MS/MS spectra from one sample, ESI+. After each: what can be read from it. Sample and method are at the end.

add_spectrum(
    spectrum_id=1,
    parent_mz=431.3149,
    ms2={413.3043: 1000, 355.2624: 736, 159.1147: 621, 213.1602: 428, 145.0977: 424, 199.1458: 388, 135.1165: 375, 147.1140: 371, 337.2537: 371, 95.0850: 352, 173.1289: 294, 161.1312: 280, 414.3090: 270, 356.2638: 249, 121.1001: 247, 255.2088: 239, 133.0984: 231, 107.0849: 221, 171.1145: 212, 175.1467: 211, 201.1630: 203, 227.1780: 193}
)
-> Ion formula C27H43O4+; adduct and structure open. Eluted at 281 s.

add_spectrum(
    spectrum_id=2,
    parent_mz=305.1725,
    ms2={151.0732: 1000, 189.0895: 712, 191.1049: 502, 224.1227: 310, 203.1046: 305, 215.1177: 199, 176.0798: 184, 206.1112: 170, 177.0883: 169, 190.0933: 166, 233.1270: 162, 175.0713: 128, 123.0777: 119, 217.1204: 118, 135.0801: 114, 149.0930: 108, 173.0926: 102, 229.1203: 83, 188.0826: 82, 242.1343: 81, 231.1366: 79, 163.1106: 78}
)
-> Ion formula C18H25O4+; adduct and structure open. A better scan would help confirm this. Eluted at 285 s.
Possible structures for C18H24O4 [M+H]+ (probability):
- CCC(C1CCc2cc(OC)ccc2C1=O)C(C)(C)C(=O)O, p=0.04
- CCCCCCC(=CC1=C(C)C(=O)C(C)=C(C)C1=O)C(=O)O, p=0.03
- CCCCC(=CC1=C(C)C(=O)C(C)=C(C)C1=O)C(=O)COC, p=0.03
- none of these, p=0.90

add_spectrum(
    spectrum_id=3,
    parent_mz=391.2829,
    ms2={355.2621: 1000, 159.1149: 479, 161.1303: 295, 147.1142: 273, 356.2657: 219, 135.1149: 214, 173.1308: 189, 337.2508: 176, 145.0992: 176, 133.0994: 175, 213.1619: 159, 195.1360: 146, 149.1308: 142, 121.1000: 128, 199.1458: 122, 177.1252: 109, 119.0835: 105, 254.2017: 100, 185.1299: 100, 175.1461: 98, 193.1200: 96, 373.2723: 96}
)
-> C24H39O4+; most likely C24H38O4 as [M+H]+. No structure assigned. Likely class: Steroids and steroid derivatives. Eluted at 285 s.
Possible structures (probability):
- CC(CCC(=O)O)C1CCC2C3CC(=O)C4CC(O)CCC4(C)C3CCC12C as [M+H]+, p=0.16
- 3beta,7beta-Dihydroxychol-5-en-24-oic Acid, CC(CCC(=O)O)C1CCC2C3C(O)C=C4CC(O)CCC4(C)C3CCC12C as [M+H]+, p=0.06
- Muricholic acid, CC(CCC(=O)O)C1CCC2C3C(O)C(O)C4CC(O)CCC4(C)C3CCC12C as [M+H-H2O]+, p=0.04
- 12alpha-hydroxy-3-oxo-5beta-cholan-24-oate, CC(CCC(=O)O)C1CCC2C3CCC4CC(=O)CCC4(C)C3CC(O)C12C as [M+H]+, p=0.04
- none of these, p=0.70

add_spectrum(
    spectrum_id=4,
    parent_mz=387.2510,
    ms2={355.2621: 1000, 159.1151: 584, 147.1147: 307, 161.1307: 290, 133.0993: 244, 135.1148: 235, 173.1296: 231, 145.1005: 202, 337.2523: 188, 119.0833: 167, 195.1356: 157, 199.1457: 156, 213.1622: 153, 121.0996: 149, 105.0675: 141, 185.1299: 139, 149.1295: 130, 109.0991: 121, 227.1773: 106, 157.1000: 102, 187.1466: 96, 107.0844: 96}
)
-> Ion formula C24H35O4+; adduct and structure open. Eluted at 286 s.

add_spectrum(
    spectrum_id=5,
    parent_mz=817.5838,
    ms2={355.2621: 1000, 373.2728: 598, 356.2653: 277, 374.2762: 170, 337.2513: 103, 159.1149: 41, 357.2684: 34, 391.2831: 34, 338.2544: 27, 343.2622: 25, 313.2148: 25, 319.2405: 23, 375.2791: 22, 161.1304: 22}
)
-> Ion formula C48H81O10+; adduct and structure open. Eluted at 286 s.

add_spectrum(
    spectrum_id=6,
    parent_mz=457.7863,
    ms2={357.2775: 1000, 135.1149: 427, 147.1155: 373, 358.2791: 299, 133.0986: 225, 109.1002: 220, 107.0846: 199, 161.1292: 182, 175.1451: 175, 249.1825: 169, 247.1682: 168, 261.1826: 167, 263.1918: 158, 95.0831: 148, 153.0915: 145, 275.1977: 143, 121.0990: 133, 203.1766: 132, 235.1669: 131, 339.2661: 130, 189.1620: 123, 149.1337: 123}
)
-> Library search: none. No formula scored well. Small ions: 147.1155 C11H15+, 135.1149 C10H15+, 109.1002 C8H13+, 107.0846 C8H11+. Eluted at 289 s.

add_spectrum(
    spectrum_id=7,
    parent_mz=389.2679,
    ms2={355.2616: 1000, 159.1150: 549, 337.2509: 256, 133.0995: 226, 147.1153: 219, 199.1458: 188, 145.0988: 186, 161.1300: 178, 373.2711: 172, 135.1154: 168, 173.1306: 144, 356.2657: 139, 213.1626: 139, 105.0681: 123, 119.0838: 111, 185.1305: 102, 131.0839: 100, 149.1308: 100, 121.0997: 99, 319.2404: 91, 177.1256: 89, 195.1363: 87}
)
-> Ion formula C24H37O4+; adduct and structure open. Eluted at 295 s.

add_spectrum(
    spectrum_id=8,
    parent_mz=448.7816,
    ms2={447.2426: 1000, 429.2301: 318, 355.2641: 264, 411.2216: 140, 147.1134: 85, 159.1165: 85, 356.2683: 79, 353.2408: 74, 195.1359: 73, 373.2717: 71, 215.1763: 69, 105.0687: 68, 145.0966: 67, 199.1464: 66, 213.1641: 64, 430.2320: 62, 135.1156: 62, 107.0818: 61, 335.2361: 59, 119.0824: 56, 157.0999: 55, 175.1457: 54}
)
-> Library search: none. No formula scored well. Small ions: 157.0999 C12H13+, 135.1156 C10H15+, 105.0687 C8H9+. Eluted at 297 s.

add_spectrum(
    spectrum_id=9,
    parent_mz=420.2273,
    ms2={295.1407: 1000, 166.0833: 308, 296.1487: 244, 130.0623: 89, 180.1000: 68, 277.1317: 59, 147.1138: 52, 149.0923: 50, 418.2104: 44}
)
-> Best ion formula, uncertain: C25H30N3O3+. Eluted at 302 s.

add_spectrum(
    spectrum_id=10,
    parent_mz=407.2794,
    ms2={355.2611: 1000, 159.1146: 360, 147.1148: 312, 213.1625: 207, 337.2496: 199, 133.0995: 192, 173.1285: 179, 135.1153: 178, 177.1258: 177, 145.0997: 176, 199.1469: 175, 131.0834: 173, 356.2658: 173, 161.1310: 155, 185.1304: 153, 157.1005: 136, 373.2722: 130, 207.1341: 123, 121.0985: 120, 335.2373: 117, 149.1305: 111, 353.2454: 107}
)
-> Ion formula C24H39O5+; adduct and structure open. Eluted at 304 s.

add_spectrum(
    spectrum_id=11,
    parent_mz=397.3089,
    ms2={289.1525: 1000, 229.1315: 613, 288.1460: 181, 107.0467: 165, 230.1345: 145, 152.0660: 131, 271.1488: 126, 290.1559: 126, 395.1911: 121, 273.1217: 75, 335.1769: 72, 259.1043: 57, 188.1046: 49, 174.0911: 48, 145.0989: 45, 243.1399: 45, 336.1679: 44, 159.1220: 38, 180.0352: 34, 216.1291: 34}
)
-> Best ion formula, uncertain: C27H41O2+. This ion alone may not settle the call. Some main peaks are unassigned, so the spectrum may be mixed. Eluted at 317 s.

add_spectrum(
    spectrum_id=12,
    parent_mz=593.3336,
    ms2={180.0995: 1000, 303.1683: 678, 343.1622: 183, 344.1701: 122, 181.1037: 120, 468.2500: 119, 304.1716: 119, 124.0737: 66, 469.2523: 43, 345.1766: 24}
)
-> Tentatively Urobilinogen, CCC1=C(C)C(Cc2[nH]c(Cc3[nH]c(CC4NC(=O)C(C)=C4CC)c(C)c3CCC(=O)O)c(CCC(=O)O)c2C)NC1=O (C33H44N4O6, [M+H]+). Eluted at 318 s.
Possible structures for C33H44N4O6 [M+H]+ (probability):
- Urobilinogen, CCC1=C(C)C(Cc2[nH]c(Cc3[nH]c(CC4NC(=O)C(C)=C4CC)c(C)c3CCC(=O)O)c(CCC(=O)O)c2C)NC1=O, p=0.65
- CCC1=C(C)C(Cc2[nH]c(Cc3[nH]c(CC4NC(=O)C(CC)=C4C)c(C)c3CCC(=O)O)c(CCC(=O)O)c2C)NC1=O, p=0.06
- none of these, p=0.29

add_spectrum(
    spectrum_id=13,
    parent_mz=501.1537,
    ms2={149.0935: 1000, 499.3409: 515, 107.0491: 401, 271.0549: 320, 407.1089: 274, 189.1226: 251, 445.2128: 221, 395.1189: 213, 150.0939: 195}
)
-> Ion formula C29H25O8+; adduct and structure open. A better scan would help confirm this. Some main peaks are unassigned, so the spectrum may be mixed. Eluted at 328 s.

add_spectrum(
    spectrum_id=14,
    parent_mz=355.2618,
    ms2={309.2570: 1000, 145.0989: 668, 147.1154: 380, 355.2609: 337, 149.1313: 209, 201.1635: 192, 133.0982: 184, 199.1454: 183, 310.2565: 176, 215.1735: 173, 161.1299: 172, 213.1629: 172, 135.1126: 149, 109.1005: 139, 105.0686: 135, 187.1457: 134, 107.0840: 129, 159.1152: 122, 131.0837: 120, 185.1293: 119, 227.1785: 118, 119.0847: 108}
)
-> Ion formula C24H35O2+; adduct and structure open. May be an in-source fragment. Eluted at 339 s.

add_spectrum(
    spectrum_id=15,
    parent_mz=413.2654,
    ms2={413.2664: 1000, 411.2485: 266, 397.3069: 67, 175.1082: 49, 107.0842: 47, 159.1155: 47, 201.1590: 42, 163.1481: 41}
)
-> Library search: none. No formula scored well. Small ions: 159.1155 C12H15+, 107.0842 C8H11+. Eluted at 342 s.

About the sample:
Organism: Mus musculus
Acquired on: impact
Preparation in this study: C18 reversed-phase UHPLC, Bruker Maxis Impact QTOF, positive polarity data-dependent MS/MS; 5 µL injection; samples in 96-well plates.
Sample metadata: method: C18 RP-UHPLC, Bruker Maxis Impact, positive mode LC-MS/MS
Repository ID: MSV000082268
